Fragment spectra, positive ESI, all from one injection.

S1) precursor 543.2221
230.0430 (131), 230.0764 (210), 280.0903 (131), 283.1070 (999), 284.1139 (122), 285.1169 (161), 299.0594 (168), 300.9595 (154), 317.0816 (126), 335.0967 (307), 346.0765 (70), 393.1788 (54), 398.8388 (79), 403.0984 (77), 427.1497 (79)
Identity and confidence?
Ion formula C28H32N4NaO6+; adduct and structure open. This scan alone may not settle the call. Retention 93 s.
Fragment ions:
230.0430 C10H9NNaO4+
230.0764 C8H12N3O5+
280.0903 C10H15N3NaO5+
283.1070 C16H15N2O3+
284.1139 C13H18NO6+
285.1169 C9H18N4NaO5+
317.0816 C20H13O4+

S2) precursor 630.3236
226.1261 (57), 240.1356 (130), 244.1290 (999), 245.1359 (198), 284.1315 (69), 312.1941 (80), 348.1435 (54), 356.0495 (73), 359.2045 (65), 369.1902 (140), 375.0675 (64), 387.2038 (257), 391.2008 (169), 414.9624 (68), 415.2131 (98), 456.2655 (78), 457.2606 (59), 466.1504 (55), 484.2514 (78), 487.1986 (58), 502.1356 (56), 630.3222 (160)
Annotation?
Tentative composition C30H44N7O8+. Retention 164 s.
Fragment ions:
244.1290 C10H18N3O4+
245.1359 C8H17N6O3+
375.0675 C14H11N6O7+
391.2008 C24H27N2O3+
457.2606 C28H33N4O2+
484.2514 C20H34N7O7+
630.3222 C30H44N7O8+ precursor

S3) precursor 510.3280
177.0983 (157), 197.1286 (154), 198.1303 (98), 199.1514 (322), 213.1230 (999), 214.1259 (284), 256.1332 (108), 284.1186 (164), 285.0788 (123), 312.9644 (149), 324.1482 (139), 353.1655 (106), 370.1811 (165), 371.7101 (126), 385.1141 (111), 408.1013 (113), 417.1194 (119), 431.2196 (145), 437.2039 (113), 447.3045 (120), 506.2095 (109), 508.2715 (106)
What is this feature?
Tentative composition C25H44N5O6+. Much of the strong signal is not assigned to this ion. Retention 167 s.

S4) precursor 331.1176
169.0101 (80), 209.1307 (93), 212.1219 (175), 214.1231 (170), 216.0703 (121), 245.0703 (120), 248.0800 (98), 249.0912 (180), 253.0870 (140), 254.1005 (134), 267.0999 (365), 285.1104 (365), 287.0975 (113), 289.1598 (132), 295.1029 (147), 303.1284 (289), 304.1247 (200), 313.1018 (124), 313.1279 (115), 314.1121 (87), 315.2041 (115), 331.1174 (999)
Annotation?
Ion formula C18H19O6+; adduct and structure open. Retention 175 s.

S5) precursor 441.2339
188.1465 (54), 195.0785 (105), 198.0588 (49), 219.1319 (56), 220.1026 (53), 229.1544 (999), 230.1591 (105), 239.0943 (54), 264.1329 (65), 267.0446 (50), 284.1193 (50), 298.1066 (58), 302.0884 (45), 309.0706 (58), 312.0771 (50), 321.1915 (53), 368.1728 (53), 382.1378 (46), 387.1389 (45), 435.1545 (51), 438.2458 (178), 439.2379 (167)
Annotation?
Tentative composition C20H33N4O7+. Retention 179 s.
Fragment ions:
195.0785 C12H9N3+•
229.1544 C11H21N2O3+
264.1329 C13H18N3O3+
298.1066 C17H16NO4+

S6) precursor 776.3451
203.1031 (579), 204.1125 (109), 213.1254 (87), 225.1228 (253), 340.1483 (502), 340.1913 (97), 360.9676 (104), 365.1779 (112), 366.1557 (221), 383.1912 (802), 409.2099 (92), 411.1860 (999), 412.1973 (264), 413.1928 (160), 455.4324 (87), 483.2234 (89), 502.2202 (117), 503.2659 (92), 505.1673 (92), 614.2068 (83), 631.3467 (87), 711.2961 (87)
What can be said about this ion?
Tentative composition C35H50N7O13+. This spectrum alone may not be enough to confirm it. Retention 188 s.
Fragment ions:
204.1125 C11H14N3O+
225.1228 C11H17N2O3+
340.1913 C21H26NO3+
365.1779 C12H25N6O7+
711.2961 C34H43N6O11+ (loss of CH7NO2)

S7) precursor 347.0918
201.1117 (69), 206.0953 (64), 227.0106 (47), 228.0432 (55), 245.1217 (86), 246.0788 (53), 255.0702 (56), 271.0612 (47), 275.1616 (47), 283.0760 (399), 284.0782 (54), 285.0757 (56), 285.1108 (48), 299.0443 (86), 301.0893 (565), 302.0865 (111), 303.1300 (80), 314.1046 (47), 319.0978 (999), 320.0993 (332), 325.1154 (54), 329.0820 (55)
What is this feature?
Tentative composition C21H15O5+. Retention 190 s.

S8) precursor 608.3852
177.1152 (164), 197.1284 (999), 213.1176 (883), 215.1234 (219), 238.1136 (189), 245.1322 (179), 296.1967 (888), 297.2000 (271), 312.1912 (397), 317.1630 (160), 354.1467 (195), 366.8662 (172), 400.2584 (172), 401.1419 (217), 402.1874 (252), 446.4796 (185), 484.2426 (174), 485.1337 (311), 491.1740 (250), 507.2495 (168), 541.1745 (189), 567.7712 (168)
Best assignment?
Tentative composition C26H58NO14+. This scan alone may not settle the call. Much of the strong signal is not assigned to this ion. Retention 201 s.

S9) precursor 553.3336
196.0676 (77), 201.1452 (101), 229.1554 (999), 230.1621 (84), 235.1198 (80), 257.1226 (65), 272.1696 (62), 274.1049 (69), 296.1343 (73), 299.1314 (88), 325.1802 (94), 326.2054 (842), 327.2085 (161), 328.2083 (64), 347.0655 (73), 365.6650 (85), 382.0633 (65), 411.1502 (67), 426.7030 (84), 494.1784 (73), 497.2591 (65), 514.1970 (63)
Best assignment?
C26H45N6O7+; most likely C26H44N6O7 as [M+H]+. No structure assigned. Likely class: Polypeptides. This scan alone may not settle the call. Retention 202 s.
Possible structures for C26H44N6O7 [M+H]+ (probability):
30% CCC(C)C(NC(=O)C(N)CC(N)=O)C(=O)N1CCCC1C(=O)N1CCCC1C(=O)NC(CC(C)C)C(=O)O
7% CCC(C)C(NC(=O)C1CCCN1C(=O)C1CCCN1C(=O)C(NC(=O)C(N)CC(N)=O)C(C)CC)C(=O)O (in silico)
63% none of these
Fragment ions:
201.1452 C7H17N6O+
229.1554 C11H21N2O3+
296.1343 C12H18N5O4+
299.1314 C7H19N6O7+

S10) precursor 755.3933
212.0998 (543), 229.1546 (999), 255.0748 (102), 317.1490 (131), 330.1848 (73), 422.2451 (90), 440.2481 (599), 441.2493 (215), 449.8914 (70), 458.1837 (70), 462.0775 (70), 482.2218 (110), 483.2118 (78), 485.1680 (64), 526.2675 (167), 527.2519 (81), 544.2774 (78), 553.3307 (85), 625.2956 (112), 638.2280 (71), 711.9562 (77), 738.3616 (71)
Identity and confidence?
C33H55N8O12+; most likely C33H54N8O12 as [M+H]+. No structure assigned. This scan alone may not settle the call. Retention 205 s.
Fragment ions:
229.1546 C11H21N2O3+
255.0748 C12H9N5O2+•
317.1490 C17H21N2O4+
330.1848 C23H24NO+
458.1837 C13H28N7O11+

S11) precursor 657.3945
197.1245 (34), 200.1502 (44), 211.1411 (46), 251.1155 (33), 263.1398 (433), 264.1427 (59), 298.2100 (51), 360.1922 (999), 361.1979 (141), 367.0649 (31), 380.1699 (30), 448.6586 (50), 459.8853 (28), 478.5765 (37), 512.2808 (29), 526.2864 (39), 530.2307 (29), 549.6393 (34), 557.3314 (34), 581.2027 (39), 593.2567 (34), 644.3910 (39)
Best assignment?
Tentatively CC(C)C(N)C(=O)NC(C(=O)NC(C(=O)N1CCCC1C(=O)N1CCCC1C(=O)NC(Cc1ccccc1)C(=O)O)C(C)C)C(C)C or a related isomer (C34H52N6O7, [M+H]+). Likely class: Polypeptides. Retention 227 s.
Possible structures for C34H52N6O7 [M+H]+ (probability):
66% CC(C)C(N)C(=O)NC(C(=O)NC(C(=O)N1CCCC1C(=O)N1CCCC1C(=O)NC(Cc1ccccc1)C(=O)O)C(C)C)C(C)C
34% none of these
Fragment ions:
200.1502 C8H18N5O+
263.1398 C14H19N2O3+
360.1922 C19H26N3O4+

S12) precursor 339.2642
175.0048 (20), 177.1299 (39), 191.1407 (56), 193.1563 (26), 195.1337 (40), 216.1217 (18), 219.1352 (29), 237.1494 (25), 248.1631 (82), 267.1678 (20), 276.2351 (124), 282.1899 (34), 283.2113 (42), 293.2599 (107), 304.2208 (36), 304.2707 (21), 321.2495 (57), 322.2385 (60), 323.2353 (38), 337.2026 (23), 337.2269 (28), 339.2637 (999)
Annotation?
Tentative composition C19H35N2O3+. Retention 235 s.

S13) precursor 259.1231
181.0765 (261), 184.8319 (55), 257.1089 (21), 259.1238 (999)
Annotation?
Tentative composition C18H15N2+. Retention 240 s.
Possible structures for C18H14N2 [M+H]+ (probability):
11% 1,1-diphenyl-N-pyridin-4-ylmethanimine, c1ccc(C(=Nc2ccncc2)c2ccccc2)cc1
89% none of these
Fragment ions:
181.0765 C12H9N2+ (loss of C6H6)
259.1238 C18H15N2+ precursor

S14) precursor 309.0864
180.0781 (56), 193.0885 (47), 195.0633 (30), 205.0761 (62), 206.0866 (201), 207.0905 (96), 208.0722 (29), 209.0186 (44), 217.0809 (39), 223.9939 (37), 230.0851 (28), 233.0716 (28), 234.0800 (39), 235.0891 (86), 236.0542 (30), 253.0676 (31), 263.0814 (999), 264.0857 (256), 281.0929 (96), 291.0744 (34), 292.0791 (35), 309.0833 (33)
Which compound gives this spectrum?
Tentative composition C17H13N2O4+. This spectrum alone may not be enough to confirm it. Retention 242 s.
Possible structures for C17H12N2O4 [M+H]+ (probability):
31% Flazin, O=C(O)c1cc2c([nH]c3ccccc32)c(-c2ccc(CO)o2)n1
6% Chaetominedione, O=c1[nH]c(=O)c(-c2ccc(CO)o2)c2[nH]c3ccccc3cc1-2
3% O=C(O)CN1C(=O)c2ccccc2N2C(=O)c3ccccc3C12
60% none of these
Fragment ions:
205.0761 C14H9N2+
263.0814 C16H11N2O2+ (loss of CH2O2)
281.0929 C16H13N2O3+ (loss of CO)
309.0833 C17H13N2O4+ precursor

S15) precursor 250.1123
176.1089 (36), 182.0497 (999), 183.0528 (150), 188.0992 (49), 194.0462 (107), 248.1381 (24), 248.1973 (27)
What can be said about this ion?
Neutral losses: C5H8 to 182.0497. No confident formula. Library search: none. Retention 267 s.

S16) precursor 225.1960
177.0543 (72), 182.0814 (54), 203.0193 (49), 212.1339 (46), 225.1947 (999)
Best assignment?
Tentative composition C13H25N2O+. Retention 303 s.

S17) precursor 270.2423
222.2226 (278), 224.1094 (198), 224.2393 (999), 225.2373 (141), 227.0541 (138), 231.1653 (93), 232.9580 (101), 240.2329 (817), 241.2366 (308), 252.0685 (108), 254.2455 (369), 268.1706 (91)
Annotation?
Tentative composition C16H32NO2+. Another ion of the same compound would help confirm this. Retention 316 s.

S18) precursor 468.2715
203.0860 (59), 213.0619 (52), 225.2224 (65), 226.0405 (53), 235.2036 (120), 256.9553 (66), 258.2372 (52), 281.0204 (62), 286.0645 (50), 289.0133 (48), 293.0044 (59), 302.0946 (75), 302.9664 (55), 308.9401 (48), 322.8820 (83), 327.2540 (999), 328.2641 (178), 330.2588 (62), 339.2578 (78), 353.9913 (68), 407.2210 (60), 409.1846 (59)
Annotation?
Tentative composition C21H43NO8P+. Likely class: Glycerophospholipids. Retention 338 s.
Fragment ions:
203.0860 C16H11+
327.2540 C19H35O4+

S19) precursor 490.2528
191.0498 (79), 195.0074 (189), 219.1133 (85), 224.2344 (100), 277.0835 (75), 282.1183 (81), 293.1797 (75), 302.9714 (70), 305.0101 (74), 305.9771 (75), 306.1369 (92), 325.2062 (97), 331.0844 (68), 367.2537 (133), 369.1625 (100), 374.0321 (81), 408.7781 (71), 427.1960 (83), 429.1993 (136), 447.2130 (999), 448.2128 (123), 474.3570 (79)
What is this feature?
C21H42NNaO8P+; most likely C21H42NO8P as [M+Na]+. No structure assigned. Retention 339 s.
Fragment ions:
277.0835 C11H18O6P+
429.1993 C19H35NaO7P+ (loss of C2H7NO)
447.2130 C19H37NaO8P+ (loss of C2H5N)

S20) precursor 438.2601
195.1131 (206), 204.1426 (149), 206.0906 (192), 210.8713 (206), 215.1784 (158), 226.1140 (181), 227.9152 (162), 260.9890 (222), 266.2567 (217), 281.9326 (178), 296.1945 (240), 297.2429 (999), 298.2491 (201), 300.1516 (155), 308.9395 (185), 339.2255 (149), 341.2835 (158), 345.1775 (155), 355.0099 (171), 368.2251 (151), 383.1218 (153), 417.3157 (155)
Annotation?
Tentative composition C25H37NNaO4+. Another ion of the same compound would help confirm this. Retention 347 s.

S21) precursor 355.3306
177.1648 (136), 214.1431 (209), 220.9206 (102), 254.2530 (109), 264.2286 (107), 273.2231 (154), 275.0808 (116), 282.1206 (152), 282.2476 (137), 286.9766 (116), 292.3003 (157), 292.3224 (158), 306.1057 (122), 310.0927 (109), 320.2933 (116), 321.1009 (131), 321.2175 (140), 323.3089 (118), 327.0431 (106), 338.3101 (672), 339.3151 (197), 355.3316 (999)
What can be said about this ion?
Tentative composition C21H43N2O2+. This scan alone may not settle the call. Much of the strong signal is not assigned to this ion. Retention 350 s.

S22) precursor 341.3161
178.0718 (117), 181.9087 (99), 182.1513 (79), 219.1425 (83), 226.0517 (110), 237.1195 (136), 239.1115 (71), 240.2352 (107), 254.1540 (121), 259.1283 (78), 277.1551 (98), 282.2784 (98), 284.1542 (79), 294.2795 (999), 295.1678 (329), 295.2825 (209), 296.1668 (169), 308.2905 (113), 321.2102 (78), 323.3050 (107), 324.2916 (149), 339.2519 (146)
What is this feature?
Ion formula C20H41N2O2+; adduct and structure open. Much of the strong signal is not assigned to this ion. Retention 354 s.

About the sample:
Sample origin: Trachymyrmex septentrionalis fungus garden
Mass spectrometer: maXis
Sample metadata: extract: dichloromethane/methanol; method: C18 reversed phase, ESI, maXis Q-TOF; material: fungus garden
Title: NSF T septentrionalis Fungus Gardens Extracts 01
